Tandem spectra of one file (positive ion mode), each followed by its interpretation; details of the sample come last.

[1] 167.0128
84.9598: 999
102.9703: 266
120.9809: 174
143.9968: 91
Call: Reads as inorganic or metal-containing ion. Confidence 0.80. It comes off at 554 s.

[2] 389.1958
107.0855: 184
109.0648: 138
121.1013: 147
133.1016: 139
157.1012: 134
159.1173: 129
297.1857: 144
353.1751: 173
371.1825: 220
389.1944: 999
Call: The ion is C22H29O6+. Confidence 1.00. It comes off at 557 s.
Structure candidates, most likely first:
  Quassin, COC1=CC(C)C2CC3OC(=O)CC4C(C)=C(OC)C(=O)C(C2(C)C1=O)C34C as [M+H]+, p=45%
  COC1=CC(C)C2CC3OC(=O)C=C4C(C)C5OCOC5C(C43C)C2(C)C1=O as [M+H]+, p=17%
  Gelomulide B, CC(=O)OC1CCC2(C)C(CCC34OC3C3=C(C)C(=O)OC35OC5C24)C1(C)C as [M+H]+, p=6%
  COC1=C(C)C2(O)CC(=O)OC3CC4C(C)CC(O)C(=O)C4(C)C(C)(C1=O)C32C as [M+H-H2O]+, p=4%
  none of these, p=28%
Annotated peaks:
  107.0855 = C8H11+
  109.0648 = C7H9O+
  121.1013 = C9H13+
  133.1016 = C10H13+
  157.1012 = C12H13+
  159.1173 = C12H15+
  297.1857 = C20H25O2+ loss of C2H4O4
  353.1751 = C22H25O4+ loss of 2 H2O
  389.1944 = C22H29O6+ precursor

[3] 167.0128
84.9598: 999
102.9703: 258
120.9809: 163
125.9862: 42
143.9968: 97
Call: Reads as inorganic or metal-containing ion. Confidence 0.80. It comes off at 560 s.

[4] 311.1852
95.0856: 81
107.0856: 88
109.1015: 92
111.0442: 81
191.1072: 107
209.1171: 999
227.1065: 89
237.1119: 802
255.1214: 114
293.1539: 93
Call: C17H27O5+; most likely C17H26O5 as [M+H]+. No structure assigned. Confidence 0.76. It comes off at 560 s.
Annotated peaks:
  95.0856 = C7H11+
  107.0856 = C8H11+
  109.1015 = C8H13+
  111.0442 = C6H7O2+
  191.1072 = C12H15O2+ loss of C5H12O3
  209.1171 = C12H17O3+ loss of C5H10O2
  227.1065 = C15H15O2+ loss of C2H12O3
  237.1119 = C13H17O4+ loss of C4H10O

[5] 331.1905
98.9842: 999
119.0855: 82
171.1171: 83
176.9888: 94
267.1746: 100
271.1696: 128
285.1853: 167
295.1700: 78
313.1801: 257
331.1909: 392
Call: The ion is C20H27O4+. It comes off at 564 s.

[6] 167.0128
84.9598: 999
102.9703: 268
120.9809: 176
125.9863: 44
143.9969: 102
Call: Reads as inorganic or metal-containing ion. Confidence 0.80. It comes off at 566 s.

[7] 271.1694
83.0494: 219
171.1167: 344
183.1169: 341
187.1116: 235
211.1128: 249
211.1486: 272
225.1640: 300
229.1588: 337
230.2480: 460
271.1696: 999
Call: The ion is C18H23O2+. Confidence 0.99. It comes off at 568 s.
Annotated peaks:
  83.0494 = C5H7O+ loss of C13H16O
  171.1167 = C13H15+ loss of C5H8O2
  183.1169 = C14H15+ loss of C4H8O2
  187.1116 = C13H15O+ loss of C5H8O
  211.1128 = C15H15O+ loss of C3H8O
  211.1486 = C16H19+ loss of C2H4O2
  225.1640 = C17H21+ loss of CH2O2
  229.1588 = C16H21O+ loss of C2H2O
  271.1696 = C18H23O2+ precursor

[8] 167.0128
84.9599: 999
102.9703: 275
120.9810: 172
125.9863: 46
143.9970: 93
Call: Reads as inorganic or metal-containing ion. Confidence 0.80. It comes off at 572 s.

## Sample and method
Source given for the study: environmental samples
Acquired on: Q Exactive
Preparation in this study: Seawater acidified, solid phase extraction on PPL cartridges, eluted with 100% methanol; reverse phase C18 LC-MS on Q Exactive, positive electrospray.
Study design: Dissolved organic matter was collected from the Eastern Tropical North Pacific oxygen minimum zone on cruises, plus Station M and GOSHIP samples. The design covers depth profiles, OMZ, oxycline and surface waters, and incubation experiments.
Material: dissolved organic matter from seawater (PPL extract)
Extract: solid phase extraction (PPL), methanol
Method: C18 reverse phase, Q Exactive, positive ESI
Data set: Lab ETNP 2017 and 2018
Keywords: DOM, marine metabolomes
